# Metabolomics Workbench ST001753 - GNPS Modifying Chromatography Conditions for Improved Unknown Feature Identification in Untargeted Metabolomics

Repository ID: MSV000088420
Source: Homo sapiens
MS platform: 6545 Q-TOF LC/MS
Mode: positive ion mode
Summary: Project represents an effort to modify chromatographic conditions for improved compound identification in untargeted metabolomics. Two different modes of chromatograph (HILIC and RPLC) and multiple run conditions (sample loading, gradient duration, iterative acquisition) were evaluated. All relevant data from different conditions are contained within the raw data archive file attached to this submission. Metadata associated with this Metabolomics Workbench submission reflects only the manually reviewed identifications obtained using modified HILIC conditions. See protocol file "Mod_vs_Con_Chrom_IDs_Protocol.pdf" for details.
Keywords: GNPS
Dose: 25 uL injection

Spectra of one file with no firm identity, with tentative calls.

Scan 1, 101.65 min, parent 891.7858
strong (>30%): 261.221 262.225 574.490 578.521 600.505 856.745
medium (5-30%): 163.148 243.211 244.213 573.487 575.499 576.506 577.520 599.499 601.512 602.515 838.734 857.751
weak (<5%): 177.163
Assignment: Neutral losses: H2O + NH3 to 856.745. Low-mass fragments fit 163.148 C12H19+.

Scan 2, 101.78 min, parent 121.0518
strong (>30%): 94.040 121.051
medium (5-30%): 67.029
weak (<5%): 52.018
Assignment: [M+H]+ of C5H4N4, probably Purine, c1ncc2nc[nH]c2n1. Confidence 0.86.
Possible structures for C5H4N4 [M+H]+ (probability): Purine, c1ncc2nc[nH]c2n1 0.86 | other 0.14
Peaks: m/z 52.018 C3H2N+ | m/z 67.029 C3H3N2+ | m/z 94.040 C4H4N3+ | m/z 121.051 precursor

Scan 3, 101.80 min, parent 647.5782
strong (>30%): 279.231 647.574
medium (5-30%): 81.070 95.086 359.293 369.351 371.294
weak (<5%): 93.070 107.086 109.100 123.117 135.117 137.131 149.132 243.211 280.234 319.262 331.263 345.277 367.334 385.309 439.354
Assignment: Best ion formula, uncertain: C45H75O2+. Class: Steroids and steroid derivatives. Confidence 0.71.
Peaks: m/z 81.070 C6H9+ | m/z 93.070 C7H9+ | m/z 95.086 C7H11+ | m/z 107.086 C8H11+ | m/z 109.100 C8H13+ | m/z 123.117 C9H15+ | m/z 135.117 C10H15+ | m/z 137.131 C10H17+ | m/z 149.132 C11H17+ | m/z 243.211 C18H27+ | m/z 279.231 C18H31O2+ | m/z 319.262 C21H35O2+ | m/z 331.263 C22H35O2+ | m/z 345.277 C23H37O2+ | m/z 359.293 C24H39O2+ | m/z 367.334 C27H43+ | m/z 369.351 C27H45+ | m/z 371.294 C25H39O2+ | m/z 385.309 C26H41O2+ | m/z 439.354 C30H47O2+ | m/z 647.574 precursor

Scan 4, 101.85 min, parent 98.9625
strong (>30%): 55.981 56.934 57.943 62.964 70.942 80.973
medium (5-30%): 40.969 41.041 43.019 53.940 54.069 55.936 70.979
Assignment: Reads as inorganic or metal-containing ion. Confidence 0.80.

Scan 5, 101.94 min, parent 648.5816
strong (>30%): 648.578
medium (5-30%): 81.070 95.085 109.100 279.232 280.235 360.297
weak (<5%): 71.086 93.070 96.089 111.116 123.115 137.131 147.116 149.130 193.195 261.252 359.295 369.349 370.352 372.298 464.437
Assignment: Low-mass fragments fit 111.116 C8H15+, 95.085 C7H11+, 93.070 C7H9+, 81.070 C6H9+, 71.086 C5H11+.

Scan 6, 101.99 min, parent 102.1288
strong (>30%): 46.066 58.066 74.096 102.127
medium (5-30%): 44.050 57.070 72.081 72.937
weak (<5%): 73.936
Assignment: [M+H]+ of C6H15N, probably Triethylamine, CCN(CC)CC. Class: Organonitrogen compounds. Confidence 0.80.
Possible structures for C6H15N [M+H]+ (probability): Triethylamine, CCN(CC)CC 0.80 | other 0.20
Peaks: m/z 44.050 C2H6N+ | m/z 46.066 C2H8N+ | m/z 57.070 C4H9+ | m/z 58.066 C3H8N+ | m/z 72.081 C4H10N+ | m/z 74.096 C4H12N+ | m/z 102.127 precursor

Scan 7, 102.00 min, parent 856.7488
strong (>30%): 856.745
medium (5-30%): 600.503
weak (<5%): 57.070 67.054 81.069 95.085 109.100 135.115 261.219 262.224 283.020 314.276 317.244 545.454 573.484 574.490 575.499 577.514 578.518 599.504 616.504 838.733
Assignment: Best ion formula, uncertain: C54H98NO6+. The call may need more than this one scan. Confidence 0.66.
Peaks: m/z 57.070 C4H9+ | m/z 67.054 C5H7+ | m/z 81.069 C6H9+ | m/z 95.085 C7H11+ | m/z 109.100 C8H13+ | m/z 135.115 C10H15+ | m/z 261.219 C18H29O+ | m/z 317.244 C21H33O2+ | m/z 545.454 C35H61O4+ | m/z 573.484 C37H65O4+ | m/z 575.499 C37H67O4+ | m/z 577.514 C37H69O4+ | m/z 578.518 C36H68NO4+ | m/z 599.504 C39H67O4+ | m/z 600.503 C38H66NO4+ | m/z 838.733 C54H96NO5+ | m/z 856.745 precursor

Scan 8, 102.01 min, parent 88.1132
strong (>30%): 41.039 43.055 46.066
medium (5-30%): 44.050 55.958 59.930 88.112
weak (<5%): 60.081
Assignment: C5H14N+; most likely C5H13N as [M+H]+. No structure assigned. Class: Organonitrogen compounds. Confidence 0.89.
Possible structures for C5H13N [M+H]+ (probability): N-ethylpropan-1-amine, CCCNCC 0.16 | N,N-dimethylpropan-1-amine, CCCN(C)C 0.08 | N-ethylpropan-2-amine, CCNC(C)C 0.04 | methanidyl-methyl-propan-2-ylazanium, [CH2-][NH+](C)C(C)C 0.03 | other 0.69
Peaks: m/z 41.039 C3H5+ | m/z 43.055 C3H7+ | m/z 44.050 C2H6N+ | m/z 46.066 C2H8N+ | m/z 60.081 C3H10N+ | m/z 88.112 precursor

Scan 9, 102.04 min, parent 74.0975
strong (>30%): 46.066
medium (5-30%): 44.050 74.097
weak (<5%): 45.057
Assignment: Composition C4H12N+; not identified further. May be an in-source fragment. Confidence 0.98.
Peaks: m/z 44.050 C2H6N+ | m/z 46.066 C2H8N+ | m/z 74.097 precursor

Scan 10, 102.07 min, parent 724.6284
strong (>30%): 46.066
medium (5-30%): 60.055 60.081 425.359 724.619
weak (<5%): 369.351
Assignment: Low-mass fragments fit 60.081 C3H10N+, 46.066 C2H8N+.

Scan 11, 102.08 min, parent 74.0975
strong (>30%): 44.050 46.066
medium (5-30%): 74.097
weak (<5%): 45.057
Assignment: Composition C4H12N+; not identified further. May be an in-source fragment. Confidence 0.98.
Peaks: m/z 44.050 C2H6N+ | m/z 46.066 C2H8N+ | m/z 74.097 precursor

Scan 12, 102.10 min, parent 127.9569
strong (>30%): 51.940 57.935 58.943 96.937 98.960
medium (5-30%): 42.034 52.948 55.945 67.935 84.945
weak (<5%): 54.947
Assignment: Reads as inorganic or metal-containing ion. Confidence 0.80.

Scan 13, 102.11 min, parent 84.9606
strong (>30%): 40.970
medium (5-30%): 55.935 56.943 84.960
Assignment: Reads as inorganic or metal-containing ion. Confidence 0.80.

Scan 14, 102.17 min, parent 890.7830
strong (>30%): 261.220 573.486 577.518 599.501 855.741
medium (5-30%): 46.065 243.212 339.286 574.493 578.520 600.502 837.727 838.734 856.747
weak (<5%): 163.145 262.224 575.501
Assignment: C55H104NO7+; most likely C55H100O7 as [M+NH4]+. No structure assigned. Class: Glycerolipids. Confidence 0.98.
Peaks: m/z 243.212 C18H27+ | m/z 261.220 C18H29O+ | m/z 339.286 C21H39O3+ | m/z 573.486 C37H65O4+ | m/z 575.501 C37H67O4+ | m/z 577.518 C37H69O4+ | m/z 837.727 C55H97O5+ | m/z 838.734 C54H96NO5+ | m/z 855.741 C55H99O6+

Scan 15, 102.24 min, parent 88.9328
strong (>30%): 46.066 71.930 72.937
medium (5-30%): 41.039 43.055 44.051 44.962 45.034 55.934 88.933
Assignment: Reads as iron adduct ion (FeHO2+). Confidence 0.97.
